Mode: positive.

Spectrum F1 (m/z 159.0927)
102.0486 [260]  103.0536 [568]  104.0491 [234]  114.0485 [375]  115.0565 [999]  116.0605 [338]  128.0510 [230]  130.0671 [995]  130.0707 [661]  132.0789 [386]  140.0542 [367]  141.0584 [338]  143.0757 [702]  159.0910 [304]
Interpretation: Likely formula C10H10N2 ([M+H]+, ion C10H11N2+).

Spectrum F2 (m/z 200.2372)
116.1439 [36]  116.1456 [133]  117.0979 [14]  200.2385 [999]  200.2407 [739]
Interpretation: Ion formula probably C13H30N+.

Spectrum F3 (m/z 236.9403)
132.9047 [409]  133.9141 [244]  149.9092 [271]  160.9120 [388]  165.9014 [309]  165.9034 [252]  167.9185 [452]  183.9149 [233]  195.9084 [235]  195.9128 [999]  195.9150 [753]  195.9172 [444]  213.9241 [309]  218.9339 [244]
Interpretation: Reads as inorganic or metal-containing ion.

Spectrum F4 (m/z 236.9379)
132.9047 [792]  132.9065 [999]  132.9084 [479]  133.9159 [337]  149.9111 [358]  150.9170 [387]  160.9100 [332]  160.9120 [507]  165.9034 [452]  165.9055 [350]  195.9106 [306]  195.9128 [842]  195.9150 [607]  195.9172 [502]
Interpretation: Reads as inorganic or metal-containing ion.

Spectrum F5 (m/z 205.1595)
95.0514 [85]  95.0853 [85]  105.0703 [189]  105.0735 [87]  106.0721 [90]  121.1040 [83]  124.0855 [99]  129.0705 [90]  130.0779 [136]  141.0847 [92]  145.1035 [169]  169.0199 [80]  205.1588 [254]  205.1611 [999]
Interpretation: Ion formula probably C14H21O+.

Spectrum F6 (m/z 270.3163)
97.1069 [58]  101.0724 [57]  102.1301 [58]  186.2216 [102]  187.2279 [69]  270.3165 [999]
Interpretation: Ion formula probably C18H40N+.

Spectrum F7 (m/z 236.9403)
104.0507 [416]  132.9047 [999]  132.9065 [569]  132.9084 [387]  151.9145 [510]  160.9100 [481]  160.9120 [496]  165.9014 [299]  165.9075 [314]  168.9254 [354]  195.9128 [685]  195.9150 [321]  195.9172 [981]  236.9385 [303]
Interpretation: Reads as inorganic or metal-containing ion.

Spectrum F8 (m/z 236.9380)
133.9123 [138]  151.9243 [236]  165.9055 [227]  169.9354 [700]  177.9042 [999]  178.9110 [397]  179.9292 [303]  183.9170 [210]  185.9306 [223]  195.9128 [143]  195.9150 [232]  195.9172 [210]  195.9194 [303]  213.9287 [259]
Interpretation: Reads as inorganic or metal-containing ion.

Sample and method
Acquired on: timsTOF fleX
Run details: run type: blank; method: timsTOF fleX
Data set: TIMSCONVERT Raw Data LC-TIMS-MS/MS MALDI-TIMS-qTOF-DD MAALDI-TIMS-qTOF-IMS
Tags: timsconvert, penicillium, vibrio cholerae
MassIVE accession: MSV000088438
